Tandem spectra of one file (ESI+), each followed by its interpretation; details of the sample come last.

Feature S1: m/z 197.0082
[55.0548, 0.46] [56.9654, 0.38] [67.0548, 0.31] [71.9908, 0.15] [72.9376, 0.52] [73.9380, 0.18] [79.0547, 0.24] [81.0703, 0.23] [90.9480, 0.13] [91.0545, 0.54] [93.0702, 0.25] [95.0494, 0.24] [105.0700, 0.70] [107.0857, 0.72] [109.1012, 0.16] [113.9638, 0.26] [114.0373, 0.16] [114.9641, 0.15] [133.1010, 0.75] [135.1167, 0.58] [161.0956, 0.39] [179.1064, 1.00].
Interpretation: No formula scored well. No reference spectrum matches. RT 8.0 min.

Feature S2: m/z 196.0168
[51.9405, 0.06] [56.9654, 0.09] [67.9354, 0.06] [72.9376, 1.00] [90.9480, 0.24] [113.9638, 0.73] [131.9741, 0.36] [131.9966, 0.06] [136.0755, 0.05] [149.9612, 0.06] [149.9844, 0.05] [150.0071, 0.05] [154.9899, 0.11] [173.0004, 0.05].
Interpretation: Reads as inorganic or metal-containing ion. RT 8.0 min.

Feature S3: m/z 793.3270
[108.0808, 0.34][C7H10N+] [110.0965, 0.29][C7H12N+] [120.0808, 0.26][C8H10N+] [136.0755, 0.40][C8H10NO+] [146.0598, 0.82][C9H8NO+] [148.0756, 0.28][C9H10NO+] [166.0859, 1.00][C9H12NO2+] [190.0495, 0.27][C10H8NO3+] [211.1223, 0.29] [239.1172, 0.38] [251.1174, 0.32][C16H15N2O+] [263.1170, 0.30] [279.1118, 0.28] [281.1277, 0.30] [285.1226, 0.28][C16H17N2O3+] [297.1227, 0.54][C17H17N2O3+] [299.1384, 0.90][C17H19N2O3+] [315.1332, 0.67][C17H19N2O4+] [325.1172, 0.29][C15H19NO7+•] [337.1176, 0.63][C19H17N2O4+] [464.2168, 0.60] [490.1958, 0.27][C24H30N2O9+•].
Interpretation: [M+H]+ of C40H48N4O13; a weak lead is Bn-NCC-2, C=CC1=C(C)C(Cc2[nH]c(C3c4[nH]c(Cc5[nH]c(C=O)c(C)c5CCOC5OC(CO)C(O)C(O)C5O)c(C)c4C(=O)C3C(=O)O)c(CCC(=O)O)c2C)NC1=O or something close to it. RT 8.0 min.
Structure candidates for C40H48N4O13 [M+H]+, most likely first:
- Bn-NCC-2, C=CC1=C(C)C(Cc2[nH]c(C3c4[nH]c(Cc5[nH]c(C=O)c(C)c5CCOC5OC(CO)C(O)C(O)C5O)c(C)c4C(=O)C3C(=O)O)c(CCC(=O)O)c2C)NC1=O: 0.16
- something else: 0.84

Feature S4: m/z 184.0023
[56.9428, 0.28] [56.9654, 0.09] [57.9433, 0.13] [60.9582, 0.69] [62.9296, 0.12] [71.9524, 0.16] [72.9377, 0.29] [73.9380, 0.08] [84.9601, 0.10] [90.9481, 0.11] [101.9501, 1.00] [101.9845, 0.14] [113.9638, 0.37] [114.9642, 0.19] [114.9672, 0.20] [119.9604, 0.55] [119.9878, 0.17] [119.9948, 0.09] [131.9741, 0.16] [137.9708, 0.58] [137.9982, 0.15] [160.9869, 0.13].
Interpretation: Reads as inorganic or metal-containing ion. RT 7.9 min.

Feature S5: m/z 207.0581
[65.0391, 0.22][C5H5+] [76.0312, 0.06] [79.0546, 0.05][C6H7+] [89.0389, 0.14][C7H5+] [90.0467, 0.06] [91.0545, 1.00][C7H7+] [104.0258, 0.07] [118.0413, 0.10] [119.0491, 0.68][C8H7O+ loss of C2H4N2S] [121.0283, 0.06] [132.0203, 0.13] [135.0438, 0.10] [136.0517, 0.04] [146.0361, 0.05] [147.0437, 0.63] [149.0230, 0.17] [157.0392, 0.05][C9H5N2O+ loss of CH6S] [163.0386, 0.04] [164.0465, 0.05] [175.0386, 0.90] [179.0699, 0.07] [192.0413, 0.06].
Interpretation: C10H11N2OS+; most likely C10H10N2OS as [M+H]+. No structure assigned. A better scan would help confirm this. RT 8.0 min.
Structure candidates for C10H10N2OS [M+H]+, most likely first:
- N-hydroxy-2-(1H-indol-3-yl)ethanethioamide, ON=C(S)Cc1c[nH]c2ccccc12: 0.36
- something else: 0.64

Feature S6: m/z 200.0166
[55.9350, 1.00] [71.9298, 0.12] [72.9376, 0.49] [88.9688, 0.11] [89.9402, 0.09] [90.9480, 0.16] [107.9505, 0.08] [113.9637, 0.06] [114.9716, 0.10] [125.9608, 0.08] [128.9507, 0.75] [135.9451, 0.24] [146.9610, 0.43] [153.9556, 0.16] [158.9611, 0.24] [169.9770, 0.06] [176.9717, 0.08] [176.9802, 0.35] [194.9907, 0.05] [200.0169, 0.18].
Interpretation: Composition C6H11NNaOS2+; not identified further. Another ion of the same compound would help confirm this. Much of the strong signal is not assigned to this ion. RT 8.0 min.

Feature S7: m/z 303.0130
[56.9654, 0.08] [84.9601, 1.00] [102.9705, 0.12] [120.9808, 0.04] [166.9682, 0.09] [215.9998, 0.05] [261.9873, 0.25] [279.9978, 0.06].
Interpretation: Reads as inorganic or metal-containing ion. RT 8.0 min.

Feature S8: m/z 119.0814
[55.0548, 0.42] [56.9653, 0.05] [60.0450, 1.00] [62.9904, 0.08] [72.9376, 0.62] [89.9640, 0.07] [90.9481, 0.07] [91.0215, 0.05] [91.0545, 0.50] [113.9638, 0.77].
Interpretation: Ion formula probably C4H11N2O2+. RT 8.0 min.

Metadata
Source: Arabidopsis thaliana
Mass spectrometer: Q Exactive
Extract: methanol-water (1:1)
Genotype: wild type (Col)
Treatment: wounding
Setting: far-red enriched light
Time: 1 h after wounding
Material: leaves
Method: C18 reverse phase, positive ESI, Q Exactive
Study: Athaliana WT mutant 0-6h positive mode
